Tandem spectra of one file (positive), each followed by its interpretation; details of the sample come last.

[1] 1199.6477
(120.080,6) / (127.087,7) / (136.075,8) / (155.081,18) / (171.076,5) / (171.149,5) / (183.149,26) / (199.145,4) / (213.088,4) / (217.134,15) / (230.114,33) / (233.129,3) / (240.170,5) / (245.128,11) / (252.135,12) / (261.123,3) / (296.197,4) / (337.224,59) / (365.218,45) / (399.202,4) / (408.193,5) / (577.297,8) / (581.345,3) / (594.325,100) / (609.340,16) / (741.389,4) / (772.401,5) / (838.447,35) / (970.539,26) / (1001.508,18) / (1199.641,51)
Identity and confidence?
Low-mass fragments fit 171.149 C9H19N2O+, 136.075 C8H10NO+, 127.087 C6H11N2O+, 120.080 C8H10N+. RT 5.2 min.

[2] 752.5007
(86.096,4) / (87.044,21) <C4H7O2+> / (89.059,100) <C4H9O2+> / (120.081,3) / (131.070,7) <C6H11O3+> / (133.086,89) / (147.101,4) <C7H15O3+> / (169.134,4) / (175.097,6) <C8H15O4+> / (177.112,22) <C8H17O4+> / (183.149,14) / (211.144,8) / (212.104,15) <C11H16O4+•> / (215.139,4) / (221.139,7) <C10H21O5+> / (229.155,12) / (263.140,4) / (283.176,4) <C12H27O7+> / (330.204,8) / (490.240,4) / (541.301,6) / (707.447,5) / (752.503,26) <C34H74NO16+ (precursor)>
What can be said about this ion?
Likely formula C34H70O16 ([M+NH4]+, ion C34H74NO16+). RT 5.3 min.

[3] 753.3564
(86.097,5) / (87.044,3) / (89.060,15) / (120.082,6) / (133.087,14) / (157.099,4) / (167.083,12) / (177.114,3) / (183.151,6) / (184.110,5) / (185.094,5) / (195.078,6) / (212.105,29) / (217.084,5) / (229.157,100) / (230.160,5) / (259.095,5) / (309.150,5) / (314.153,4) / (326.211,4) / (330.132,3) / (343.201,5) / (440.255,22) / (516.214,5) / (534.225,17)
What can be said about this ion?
Low-mass fragments fit 89.060 C4H9O2+, 86.097 C5H12N+. RT 5.3 min.

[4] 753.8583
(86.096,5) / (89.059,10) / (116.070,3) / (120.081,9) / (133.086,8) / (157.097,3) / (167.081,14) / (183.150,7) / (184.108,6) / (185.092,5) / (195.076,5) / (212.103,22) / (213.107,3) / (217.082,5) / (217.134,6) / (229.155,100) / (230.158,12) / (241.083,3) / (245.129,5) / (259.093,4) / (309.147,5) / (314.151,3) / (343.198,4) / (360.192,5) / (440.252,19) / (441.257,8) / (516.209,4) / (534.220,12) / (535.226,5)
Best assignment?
Low-mass fragments fit 167.081 C8H11N2O2+, 120.081 C8H10N+, 89.059 C4H9O2+, 86.096 C5H12N+. RT 5.3 min.

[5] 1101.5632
(120.081,3) / (127.087,5) <C6H11N2O+> / (136.076,5) <C8H10NO+> / (155.081,22) <C7H11N2O2+> / (183.149,34) <C10H19N2O+> / (211.145,3) / (217.134,22) <C13H17N2O+> / (231.098,31) <C9H15N2O5+> / (235.145,11) <C13H19N2O2+> / (240.171,8) <C12H22N3O2+> / (245.129,12) <C14H17N2O2+> / (252.135,15) <C12H18N3O3+> / (263.139,9) <C14H19N2O3+> / (337.224,72) <C17H29N4O3+> / (360.192,4) / (365.219,60) / (399.204,6) / (441.239,4) / (581.346,4) / (595.310,100) / (609.340,13) / (742.378,5) / (839.430,40) / (871.470,18) / (1002.490,4) / (1101.561,85) <C55H77N10O14+ (precursor)>
Identity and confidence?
Likely formula C55H76N10O14 ([M+H]+, ion C55H77N10O14+). RT 5.3 min.

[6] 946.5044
(120.081,3) / (127.086,7) <C6H11N2O+> / (136.076,4) / (155.081,15) <C7H11N2O2+> / (183.149,17) <C10H19N2O+> / (211.144,7) <C11H19N2O2+> / (217.134,17) <C13H17N2O+> / (235.145,9) <C13H19N2O2+> / (240.171,4) <C12H22N3O2+> / (245.129,10) <C14H17N2O2+> / (252.134,6) <C12H18N3O3+> / (263.139,7) <C14H19N2O3+> / (268.166,4) <C13H22N3O3+> / (286.177,26) / (337.224,20) <C17H29N4O3+> / (343.198,10) / (360.192,5) <C19H26N3O4+> / (365.219,15) / (399.204,4) / (440.251,100) / (587.320,6) / (684.371,33) / (847.436,3) / (946.501,23) <C48H68N9O11+ (precursor)>
Identity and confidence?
Likely formula C48H67N9O11 ([M+H]+, ion C48H68N9O11+). RT 5.3 min.

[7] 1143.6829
(120.081,5) <C8H10N+> / (169.134,24) <C9H17N2O+> / (197.129,20) <C10H17N2O2+> / (217.134,12) <C13H17N2O+> / (245.129,11) <C14H17N2O2+> / (279.171,8) <C15H23N2O3+> / (294.182,3) / (342.181,3) / (360.192,4) <C19H26N3O4+> / (376.224,25) / (441.250,5) / (473.275,83) / (572.344,100)
Annotation?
The ion is C60H91N10O12+. RT 5.3 min.

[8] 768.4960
(87.044,28) <C4H7O2+> / (89.060,100) <C4H9O2+> / (103.076,3) / (117.091,4) / (129.091,3) / (131.070,8) <C6H11O3+> / (133.086,77) / (147.102,6) <C7H15O3+> / (175.097,6) <C8H15O4+> / (177.113,16) <C8H17O4+> / (221.139,5) <C10H21O5+> / (230.114,15) / (299.161,8) / (327.156,18) / (440.240,11) / (539.308,3) / (768.489,4) <C34H74NO17+ (precursor)>
Which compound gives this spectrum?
Likely formula C34H70O17 ([M+NH4]+, ion C34H74NO17+). RT 5.3 min.
Ranked candidates for C34H70O17 [M+NH4]+: CCC(CO)(COCCOCCOCCOCCOCCOCCOCCO)COCCOCCOCCOCCOCCOCCOCCO (in silico), p=7%; CCC(COCCOCCOCCOCCO)(COCCOCCOCCOCCOCCO)COCCOCCOCCOCCOCCO (in silico), p=4%; something else, p=89%

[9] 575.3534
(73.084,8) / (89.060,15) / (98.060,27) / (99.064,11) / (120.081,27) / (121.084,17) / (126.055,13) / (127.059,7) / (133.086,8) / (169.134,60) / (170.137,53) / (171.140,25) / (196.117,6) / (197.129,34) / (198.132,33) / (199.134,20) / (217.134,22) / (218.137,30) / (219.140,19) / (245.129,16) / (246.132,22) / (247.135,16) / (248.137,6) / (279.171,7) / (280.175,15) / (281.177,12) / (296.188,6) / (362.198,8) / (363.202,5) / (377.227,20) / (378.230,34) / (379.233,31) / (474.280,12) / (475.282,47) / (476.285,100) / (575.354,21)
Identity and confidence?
Low-mass fragments fit 169.134 C9H17N2O+, 126.055 C6H8NO2+, 120.081 C8H10N+, 98.060 C5H8NO+, 89.060 C4H9O2+. RT 5.3 min.

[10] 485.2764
(70.065,8) <C4H8N+> / (84.081,31) <C5H10N+> / (105.070,4) / (132.081,77) <C9H10N+> / (201.139,100) <C13H17N2+> / (229.134,37) <C14H17N2O+> / (241.155,28) <C12H21N2O3+> / (257.129,58) <C15H17N2O2+> / (388.224,4)
Identity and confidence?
Likely formula C26H36N4O5 ([M+H]+, ion C26H37N4O5+). RT 5.3 min.

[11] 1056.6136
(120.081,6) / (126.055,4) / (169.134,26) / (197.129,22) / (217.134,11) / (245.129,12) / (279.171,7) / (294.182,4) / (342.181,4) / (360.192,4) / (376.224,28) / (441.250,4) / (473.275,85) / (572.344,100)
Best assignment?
Low-mass fragments fit 169.134 C9H17N2O+, 120.081 C8H10N+. RT 5.3 min.

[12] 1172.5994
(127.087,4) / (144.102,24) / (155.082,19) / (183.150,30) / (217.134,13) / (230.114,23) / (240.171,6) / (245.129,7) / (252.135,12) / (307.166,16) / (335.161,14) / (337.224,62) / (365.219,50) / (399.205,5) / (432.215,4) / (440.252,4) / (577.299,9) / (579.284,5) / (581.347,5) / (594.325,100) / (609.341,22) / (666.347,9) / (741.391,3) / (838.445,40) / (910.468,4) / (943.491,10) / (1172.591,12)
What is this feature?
Low-mass fragments fit 155.082 C7H11N2O2+, 144.102 C7H14NO2+. RT 5.3 min.

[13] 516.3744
(70.065,10) / (73.028,9) <C3H5O2+> / (86.096,3) / (87.044,16) <C4H7O2+> / (89.060,100) <C4H9O2+> / (101.060,12) <C5H9O2+> / (103.075,23) <C5H11O2+> / (131.070,3) / (133.086,44) / (147.102,26) <C7H15O3+> / (161.118,4) / (177.113,7) <C8H17O4+> / (191.128,7) <C9H19O4+> / (205.144,4) <C10H21O4+> / (229.155,4) / (249.171,3) / (471.319,4) / (516.377,5) <C24H54NO10+ (precursor)>
What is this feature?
Likely formula C24H50O10 ([M+NH4]+, ion C24H54NO10+). Likely class: Organooxygen compounds. RT 5.3 min.

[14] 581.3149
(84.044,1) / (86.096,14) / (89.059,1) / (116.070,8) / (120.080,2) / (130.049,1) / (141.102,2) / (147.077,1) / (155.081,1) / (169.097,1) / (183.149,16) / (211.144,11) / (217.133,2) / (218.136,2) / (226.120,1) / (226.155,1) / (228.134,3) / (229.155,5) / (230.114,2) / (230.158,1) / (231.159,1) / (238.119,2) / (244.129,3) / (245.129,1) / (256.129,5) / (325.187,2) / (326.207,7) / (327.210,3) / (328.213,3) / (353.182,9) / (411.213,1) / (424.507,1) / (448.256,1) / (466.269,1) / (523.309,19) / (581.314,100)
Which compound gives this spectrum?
Low-mass fragments fit 147.077 C5H11N2O3+, 141.102 C7H13N2O+, 120.080 C8H10N+, 116.070 C5H10NO2+, 89.059 C4H9O2+, 86.096 C5H12N+, 84.044 C4H6NO+. Ranked ion formulas (unconfirmed): C23H45N6O11+ 0.28. RT 5.3 min.

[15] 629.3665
(86.096,9) <C5H12N+> / (120.081,12) <C8H10N+> / (127.087,36) <C6H11N2O+> / (155.081,19) <C7H11N2O2+> / (183.149,91) <C10H19N2O+> / (211.144,47) <C11H19N2O2+> / (217.134,8) <C13H17N2O+> / (231.171,9) <C11H23N2O3+> / (245.129,5) <C14H17N2O2+> / (284.140,15) <C16H18N3O2+> / (302.150,9) <C16H20N3O3+> / (328.223,100) <C16H30N3O4+> / (371.208,6) / (399.203,8) <C21H27N4O4+> / (475.291,8) <C25H39N4O5+ (loss of C7H10N2O2)> / (484.291,6) <C26H38N5O4+ (loss of C6H11NO3)> / (512.286,8) <C27H38N5O5+ (loss of C5H11NO2)> / (629.359,8) <C32H49N6O7+ (precursor)>
What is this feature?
[M+H]+ of C32H48N6O7; a weak lead is CCC(C)C(NC(=O)C1CCCN1C(=O)C(Cc1ccccc1)NC(=O)C1CCCN1C(=O)CN)C(=O)NC(C(=O)O)C(C)C or something close to it. Likely class: Polypeptides. RT 5.3 min.
Ranked candidates for C32H48N6O7 [M+H]+: CCC(C)C(NC(=O)C1CCCN1C(=O)C(Cc1ccccc1)NC(=O)C1CCCN1C(=O)CN)C(=O)NC(C(=O)O)C(C)C, p=42%; CC(C)CC(NC(=O)C1CCCN1C(=O)C(Cc1ccccc1)NC(=O)C1CCCN1C(=O)CN)C(=O)NC(C(=O)O)C(C)C (in silico), p=7%; something else, p=51%

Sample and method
Sample origin: Escherichia coli
Mass spectrometer: Orbitrap ID-X
Method: Orbitrap ID-X LC-MS/MS
Extract: XAD resin
Medium: M20
Title: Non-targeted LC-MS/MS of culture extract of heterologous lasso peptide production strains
